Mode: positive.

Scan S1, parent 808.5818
184.074  100; 146.981  21; 264.258  14; 625.507  12
749.502  11; 185.072  9; 207.997  9; 337.268  8
744.472  7; 86.094  6; 687.913  5; 265.141  5
376.373  5; 475.387  5 C27H56O4P+; 627.511  5; 793.678  5
427.278  5; 806.482  5; 606.555  5 C35H77NO4P+; 769.693  5
604.549  5; 126.057  4; 263.125  4; 186.071  4
313.271  4 C19H37O3+; 757.436  4; 791.427  4; 109.097  4
482.262  4; 625.453  4; 747.495  4; 138.061  4
339.297  4; 411.276  4; 620.520  4; 503.287  4
Call: Probably PC 38:5, C46H82NO8P, as [M+H]+. Estimated probability 0.82. Elutes at 7.3 min.

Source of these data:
Sample origin: Homo sapiens
Acquired on: maXis
Preparation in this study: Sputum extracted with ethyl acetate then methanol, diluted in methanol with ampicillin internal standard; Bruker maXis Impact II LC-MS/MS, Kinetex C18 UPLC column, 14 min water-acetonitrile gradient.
Clinical group: cystic fibrosis
Extract: ethyl acetate and methanol
Material: sputum
Method: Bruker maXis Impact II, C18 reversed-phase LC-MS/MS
Project: Longitudinal CF Sputum Samples
